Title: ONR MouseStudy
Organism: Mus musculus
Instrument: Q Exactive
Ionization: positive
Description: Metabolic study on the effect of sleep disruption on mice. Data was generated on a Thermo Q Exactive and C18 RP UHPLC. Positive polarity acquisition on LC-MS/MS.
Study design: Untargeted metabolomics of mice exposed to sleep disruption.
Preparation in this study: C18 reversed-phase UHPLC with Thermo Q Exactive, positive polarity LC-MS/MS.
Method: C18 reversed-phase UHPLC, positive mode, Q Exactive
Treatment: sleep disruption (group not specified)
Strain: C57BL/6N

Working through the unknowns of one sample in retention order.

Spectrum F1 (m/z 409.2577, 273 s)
409.257:100[C21H38NaO6+ precursor] 355.263:25 373.274:21 327.268:12 81.070:10[C6H9+] 95.086:10[C7H11+] 356.266:10 109.101:10[C8H13+] 161.133:9[C12H17+] 309.256:8 121.101:8 147.117:8[C11H15+] 374.277:7 357.279:7 107.086:7[C8H11+] 159.117:7[C12H15+] 133.101:6 337.252:6
ID: Ion C21H38NaO6+, likely [M+Na]+ of C21H38O6; structure open. This ion alone may not settle the call. (p = 0.73)

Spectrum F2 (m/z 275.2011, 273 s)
275.200:100[C18H27O2+ precursor] 224.125:48 105.070:35[C8H9+] 133.101:34 147.117:33[C11H15+] 119.086:28[C9H11+] 215.119:26 95.085:21[C7H11+] 107.085:19[C8H11+] 91.054:18[C7H7+] 81.070:18[C6H9+] 159.117:17[C12H15+] 145.101:16[C11H13+] 121.101:15 93.070:14[C7H9+] 109.101:14[C8H13+] 161.133:14[C12H17+] 233.130:11
ID: Composition C18H27O2+; not identified further. (p = 1.00)

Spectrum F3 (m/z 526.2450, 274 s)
197.081:100[C10H13O4+] 198.084:11 126.022:11[C2H8NO3S+] 95.086:7[C7H11+] 237.112:7[C13H17O4+] 81.070:7[C6H9+] 123.117:7[C9H15+] 107.085:7[C8H11+] 151.075:6[C9H11O2+] 109.101:5[C8H13+] 93.070:4[C7H9+] 133.101:4 121.101:4
ID: Ion formula probably C26H40NO8S+. This scan alone may not settle the call. (p = 0.71).
Structure candidates for C26H39NO8S [M+H]+, most likely first: COc1c(O)c(C)c(CC=C(C)CCC=C(C)CCC=C(C)C(=O)NCCS(=O)(=O)O)c(O)c1OC (in silico), p=0.10; something else, p=0.90

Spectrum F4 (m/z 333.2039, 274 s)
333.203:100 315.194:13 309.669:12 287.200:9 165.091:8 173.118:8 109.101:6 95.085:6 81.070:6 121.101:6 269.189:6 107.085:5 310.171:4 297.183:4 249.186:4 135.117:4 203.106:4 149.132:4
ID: Precursor loses H2O to 315.194, 2 H2O to 297.183, CH2O2 to 287.200, CH2O2 + H2O to 269.189. Low-mass fragments fit 173.118 C9H17O3+, 149.132 C11H17+, 135.117 C10H15+, 109.101 C8H13+, 107.085 C8H11+, 95.085 C7H11+, 81.070 C6H9+.

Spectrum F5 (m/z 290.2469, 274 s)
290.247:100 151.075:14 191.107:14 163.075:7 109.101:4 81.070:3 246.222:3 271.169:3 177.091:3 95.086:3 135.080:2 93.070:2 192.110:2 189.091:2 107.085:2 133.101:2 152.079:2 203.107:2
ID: Low-mass fragments fit 109.101 C8H13+, 107.085 C8H11+, 95.086 C7H11+, 93.070 C7H9+, 81.070 C6H9+.

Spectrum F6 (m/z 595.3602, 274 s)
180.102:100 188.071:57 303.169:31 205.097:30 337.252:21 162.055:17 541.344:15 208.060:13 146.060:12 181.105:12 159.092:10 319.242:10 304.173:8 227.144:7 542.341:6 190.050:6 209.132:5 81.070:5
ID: Low-mass fragments fit 159.092 C10H11N2+, 81.070 C6H9+.

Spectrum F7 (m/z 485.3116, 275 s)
485.309:100[C26H45O8+ precursor] 393.261:52[C23H37O5+ loss of C3H8O3] 115.037:23 85.029:22[C4H5O2+] 95.086:15[C7H11+] 394.265:13 413.305:13 107.086:9[C8H11+] 121.101:9 159.117:9[C12H15+] 81.070:8[C6H9+] 109.101:8[C8H13+] 173.133:8[C13H17+] 119.086:8[C9H11+] 133.101:8 126.022:8 147.117:8[C11H15+] 162.113:7
ID: Ion formula probably C26H45O8+. This scan alone may not settle the call. (p = 0.77).
Structure candidates for C26H44O8 [M+H]+, most likely first: Darutoside, CC1(C(O)CO)C=C2CCC3C(C)(C)C(OC4OC(CO)C(O)C(O)C4O)CCC3(C)C2CC1, p=0.10; Creticoside C, CC1(C)CC(OC2OC(CO)C(O)C(O)C2O)CC2(C)C1C(O)CC13CC(CCC12)C(C)(O)C3, p=0.09; C=C1CCC2C(C)(COC3OC(CO)C(O)C(O)C3O)CCCC2(C)C1CCC(=CCO)CO, p=0.05; C=C1C(OC2OC(CO)C(O)C(O)C2O)CC2C(C)(C)C(O)CCC2(C)C1CCC(C)=CCO, p=0.04; something else, p=0.72

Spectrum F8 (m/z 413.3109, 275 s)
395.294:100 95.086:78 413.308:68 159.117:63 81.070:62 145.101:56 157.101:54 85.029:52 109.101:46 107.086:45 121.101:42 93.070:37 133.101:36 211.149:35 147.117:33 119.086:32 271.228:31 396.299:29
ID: Low-mass fragments fit 159.117 C12H15+, 157.101 C12H13+, 147.117 C11H15+, 145.101 C11H13+, 119.086 C9H11+, 109.101 C8H13+, 107.086 C8H11+, 95.086 C7H11+, 93.070 C7H9+, 85.029 C4H5O2+, 81.070 C6H9+.

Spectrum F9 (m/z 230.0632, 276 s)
230.063:100[C13H12NOS+ precursor] 202.032:13[C11H8NOS+ loss of C2H4] 196.093:3 203.036:1 109.101:1 197.083:1 187.087:1 67.054:1[C5H7+] 149.071:1 169.052:1 148.087:1 158.060:1[C10H8NO+ loss of C3H4S] 147.117:1
ID: Ion C13H12NOS+, likely [M+H]+ of C13H11NOS; structure open. This scan alone may not settle the call. (p = 0.85).
Structure candidates for C13H11NOS [M+H]+, most likely first: CCN1C(=O)c2cccc3c(S)ccc1c23 (in silico), p=0.11; something else, p=0.89

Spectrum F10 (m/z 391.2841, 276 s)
355.263:100[C24H35O2+ loss of 2 H2O] 159.117:54[C12H15+] 373.274:53[C24H37O3+ loss of H2O] 356.267:32 149.023:23[C8H5O3+] 337.252:23[C24H33O+ loss of 3 H2O] 105.070:22[C8H9+] 133.101:21 81.070:18[C6H9+] 161.133:17[C12H17+] 145.101:16[C11H13+] 374.277:16 147.117:15[C11H15+] 199.148:13[C15H19+] 173.132:13[C13H17+] 95.086:12[C7H11+] 135.117:12[C10H15+] 131.086:11[C10H11+]
ID: Likely cholic acid, CC(CCC(=O)O)C1CCC2C3C(O)CC4CC(O)CCC4(C)C3CC(O)C12C or a close isomer (C24H40O5, [M+H-H2O]+). (p = 0.73).
Structure candidates, most likely first: cholic acid, CC(CCC(=O)O)C1CCC2C3C(O)CC4CC(O)CCC4(C)C3CC(O)C12C as [M+H-H2O]+, p=0.35; CC(CCC(=O)O)C1CCC2C3CCC4CC(O)CCC4(C)C34OC4CC12C as [M+H]+, p=0.04; 3beta-Hydroxy-11-oxo-5beta-cholan-24-oic Acid, CC(CCC(=O)O)C1CCC2C3CCC4CC(O)CCC4(C)C3C(=O)CC12C as [M+H]+, p=0.04; CC(CCC(=O)O)C1CCC2C3C(O)CC4CC(O)CCC4(C)C3C(O)CC12C as [M+H-H2O]+, p=0.04; 3alpha,12alpha,15alpha-Trihydroxy-5beta-cholan-24-oic Acid, CC(CCC(=O)O)C1CC(O)C2C3CCC4CC(O)CCC4(C)C3CC(O)C12C as [M+H-H2O]+, p=0.04; something else, p=0.49

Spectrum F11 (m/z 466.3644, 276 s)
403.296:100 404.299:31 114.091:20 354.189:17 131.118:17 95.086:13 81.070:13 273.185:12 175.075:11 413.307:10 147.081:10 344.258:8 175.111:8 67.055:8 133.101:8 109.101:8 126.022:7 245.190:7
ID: Low-mass fragments fit 109.101 C8H13+, 95.086 C7H11+, 81.070 C6H9+, 67.055 C5H7+.

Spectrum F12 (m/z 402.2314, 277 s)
277.216:100[C18H29O2+] 126.022:62[C2H8NO3S+] 121.101:37 81.070:33[C6H9+] 95.086:32[C7H11+] 135.117:27[C10H15+] 67.055:24[C5H7+] 278.219:23 93.070:21[C7H9+] 107.085:21[C8H11+] 402.229:18[C20H36NO5S+ precursor] 109.101:16[C8H13+] 133.101:16 149.132:13[C11H17+] 147.117:13[C11H15+] 119.085:12[C9H11+] 79.054:12[C6H7+] 69.070:11[C5H9+]
ID: A weak lead: FA 18:3;O amide of taurine, C20H35NO5S, [M+H]+. (p = 0.62)

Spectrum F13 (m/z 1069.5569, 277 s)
423.362:100[C30H47O+] 145.049:98[C6H9O4+] 85.028:84[C4H5O2+] 127.039:57[C6H7O3+] 141.018:38[C6H5O4+] 95.085:33[C7H11+] 201.164:32[C15H21+] 217.195:30[C16H25+] 203.179:29[C15H23+] 109.101:28[C8H13+] 405.351:27[C30H45+] 177.164:25[C13H21+] 424.365:25 71.049:24[C4H7O+] 129.055:23[C6H9O3+] 189.164:20[C14H21+] 161.133:17[C12H17+] 101.023:17[C4H5O3+]
ID: Likely Soyasaponin bg, CC1=C(O)C(=O)CC(OC2CC(C)(C)CC3C4=CCC5C6(C)CCC(OC7OC(C(=O)O)C(O)C(O)C7OC7OC(CO)C(O)C(O)C7OC7OC(C)C(O)C(O)C7O)C(C)(CO)C6CCC5(C)C4(C)CCC23C)O1 or a close isomer (C54H84O21, [M+H]+). (p = 0.90).
Structure candidates, most likely first: Soyasaponin bg, CC1=C(O)C(=O)CC(OC2CC(C)(C)CC3C4=CCC5C6(C)CCC(OC7OC(C(=O)O)C(O)C(O)C7OC7OC(CO)C(O)C(O)C7OC7OC(C)C(O)C(O)C7O)C(C)(CO)C6CCC5(C)C4(C)CCC23C)O1 as [M+H]+, p=0.21; Primulic acid, CC1OC(OC2C(OC3CCC4(C)C(CCC5(C)C4CC=C4C6CC(C)(C)CCC6(CO)C(O)CC45C)C3(C)C)OC(C(=O)O)C(OC3OC(COC4OC(CO)C(O)C(O)C4O)C(O)C(O)C3O)C2O)C(O)C(O)C1O as [M+H-2H2O]+, p=0.03; something else, p=0.76

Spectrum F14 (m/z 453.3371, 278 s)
140.068:100 95.086:32[C7H11+] 109.101:30[C8H13+] 453.338:27[C30H45O3+ precursor] 187.148:25[C14H19+] 121.101:22 145.101:19[C11H13+] 107.085:19[C8H11+] 173.132:18[C13H17+] 159.117:18[C12H15+] 119.086:18[C9H11+] 133.101:17 149.132:17[C11H17+] 203.180:17[C15H23+] 201.163:16[C15H21+] 147.117:16[C11H15+] 111.080:16[C7H11O+] 189.164:15[C14H21+]
ID: Composition C30H45O3+; not identified further. (p = 1.00)

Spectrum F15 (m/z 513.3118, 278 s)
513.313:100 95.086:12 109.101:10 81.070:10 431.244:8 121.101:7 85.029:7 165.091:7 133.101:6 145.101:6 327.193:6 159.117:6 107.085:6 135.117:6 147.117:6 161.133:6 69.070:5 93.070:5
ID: Low-mass fragments fit 161.133 C12H17+, 159.117 C12H15+, 147.117 C11H15+, 145.101 C11H13+, 135.117 C10H15+, 109.101 C8H13+, 107.085 C8H11+, 95.086 C7H11+, 93.070 C7H9+, 85.029 C4H5O2+, 81.070 C6H9+, 69.070 C5H9+. Ranked ion formulas (unconfirmed): C33H41N2O3+ (100% of fragment height).
